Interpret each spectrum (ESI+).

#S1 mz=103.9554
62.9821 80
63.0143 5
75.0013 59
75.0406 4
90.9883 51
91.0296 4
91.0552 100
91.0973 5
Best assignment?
Likely inorganic or metal-containing ion. A better scan would help confirm this. RT 660 s.

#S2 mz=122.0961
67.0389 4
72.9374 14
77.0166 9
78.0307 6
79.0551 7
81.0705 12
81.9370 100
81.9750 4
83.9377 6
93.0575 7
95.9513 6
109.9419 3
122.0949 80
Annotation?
Ion formula C8H12N+; adduct and structure open. Much of the strong signal is not assigned to this ion. RT 532 s.

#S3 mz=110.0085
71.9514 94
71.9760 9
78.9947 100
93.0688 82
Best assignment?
Likely inorganic or metal-containing ion. A better scan would help confirm this. RT 494 s.

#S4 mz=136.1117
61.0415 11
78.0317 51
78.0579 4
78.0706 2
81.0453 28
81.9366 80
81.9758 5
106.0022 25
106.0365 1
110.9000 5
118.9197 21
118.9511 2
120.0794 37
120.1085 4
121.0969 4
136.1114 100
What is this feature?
Ion formula probably C9H14N+. Much of the strong signal is not assigned to this ion. RT 584 s.

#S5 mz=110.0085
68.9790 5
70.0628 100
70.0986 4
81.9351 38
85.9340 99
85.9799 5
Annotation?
Likely inorganic or metal-containing ion. RT 617 s.

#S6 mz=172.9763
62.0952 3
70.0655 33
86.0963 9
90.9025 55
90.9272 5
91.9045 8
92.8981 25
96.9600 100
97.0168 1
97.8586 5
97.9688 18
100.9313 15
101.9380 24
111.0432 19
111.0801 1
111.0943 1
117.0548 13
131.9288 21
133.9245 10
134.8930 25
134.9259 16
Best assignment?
Likely inorganic or metal-containing ion. RT 483 s.

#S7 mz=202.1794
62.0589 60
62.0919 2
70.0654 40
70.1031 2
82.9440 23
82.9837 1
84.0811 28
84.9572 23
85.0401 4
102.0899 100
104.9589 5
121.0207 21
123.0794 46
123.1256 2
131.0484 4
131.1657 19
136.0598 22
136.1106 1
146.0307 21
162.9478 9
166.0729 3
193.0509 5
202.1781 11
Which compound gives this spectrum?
Likely formula C11H23NO2 ([M+H]+, ion C11H24NO2+). RT 576 s.

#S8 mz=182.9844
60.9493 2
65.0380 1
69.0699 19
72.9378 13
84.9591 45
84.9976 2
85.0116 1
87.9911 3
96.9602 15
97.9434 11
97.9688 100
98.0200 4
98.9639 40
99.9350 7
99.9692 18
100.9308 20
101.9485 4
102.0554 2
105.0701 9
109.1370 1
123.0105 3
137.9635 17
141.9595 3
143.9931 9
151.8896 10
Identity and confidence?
Likely inorganic or metal-containing ion. RT 533 s.

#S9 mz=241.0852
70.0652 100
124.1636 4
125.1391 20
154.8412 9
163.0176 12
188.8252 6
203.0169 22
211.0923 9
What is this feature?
Candidate ion formulas, none certain: C7H17N2O5S+ (41% of fragment height). RT 581 s.

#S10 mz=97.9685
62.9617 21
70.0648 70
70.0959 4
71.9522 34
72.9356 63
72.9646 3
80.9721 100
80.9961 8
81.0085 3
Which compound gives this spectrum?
Likely inorganic or metal-containing ion. RT 486 s.

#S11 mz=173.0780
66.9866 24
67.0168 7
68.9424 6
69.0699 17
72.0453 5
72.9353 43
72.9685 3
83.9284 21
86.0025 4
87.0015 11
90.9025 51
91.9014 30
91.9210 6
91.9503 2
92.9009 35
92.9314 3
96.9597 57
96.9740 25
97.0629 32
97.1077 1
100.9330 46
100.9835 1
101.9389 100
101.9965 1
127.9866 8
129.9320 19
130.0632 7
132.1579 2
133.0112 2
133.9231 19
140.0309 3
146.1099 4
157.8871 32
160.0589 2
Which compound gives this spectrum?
Likely inorganic or metal-containing ion. A better scan would help confirm this. RT 494 s.

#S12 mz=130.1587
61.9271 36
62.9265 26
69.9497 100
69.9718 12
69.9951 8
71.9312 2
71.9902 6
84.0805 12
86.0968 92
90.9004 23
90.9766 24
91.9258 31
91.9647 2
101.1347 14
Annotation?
Ion formula probably C8H20N+. Much of the strong signal is not assigned to this ion. RT 616 s.

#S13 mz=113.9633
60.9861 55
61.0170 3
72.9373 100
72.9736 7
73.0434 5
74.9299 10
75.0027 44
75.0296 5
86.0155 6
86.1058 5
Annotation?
Likely inorganic or metal-containing ion. RT 581 s.

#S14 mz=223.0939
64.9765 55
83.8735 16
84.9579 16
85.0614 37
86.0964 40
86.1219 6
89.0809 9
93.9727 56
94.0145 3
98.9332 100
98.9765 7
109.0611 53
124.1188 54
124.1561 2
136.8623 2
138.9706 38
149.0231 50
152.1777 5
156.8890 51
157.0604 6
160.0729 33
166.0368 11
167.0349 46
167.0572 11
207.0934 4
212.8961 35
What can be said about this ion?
Unknown. RT 581 s.

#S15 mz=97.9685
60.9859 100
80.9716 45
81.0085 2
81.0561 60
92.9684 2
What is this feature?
Likely inorganic or metal-containing ion. RT 578 s.

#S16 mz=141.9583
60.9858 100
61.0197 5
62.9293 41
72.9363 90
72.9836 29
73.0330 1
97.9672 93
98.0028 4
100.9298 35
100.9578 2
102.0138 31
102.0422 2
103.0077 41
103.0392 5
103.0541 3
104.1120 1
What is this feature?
Likely inorganic or metal-containing ion. RT 573 s.

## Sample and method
Organism: Homo sapiens
Mass spectrometer: 6540 Q-TOF LC/MS
Study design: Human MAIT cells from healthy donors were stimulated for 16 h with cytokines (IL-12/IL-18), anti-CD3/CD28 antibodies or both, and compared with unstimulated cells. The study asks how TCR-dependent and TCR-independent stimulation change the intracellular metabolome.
Run details: time: 16 h; material: MAIT cells (CD161+ TCR Va7.2+), intracellular extract; treatment: IL-12/IL-18 plus anti-CD3/CD28
Study: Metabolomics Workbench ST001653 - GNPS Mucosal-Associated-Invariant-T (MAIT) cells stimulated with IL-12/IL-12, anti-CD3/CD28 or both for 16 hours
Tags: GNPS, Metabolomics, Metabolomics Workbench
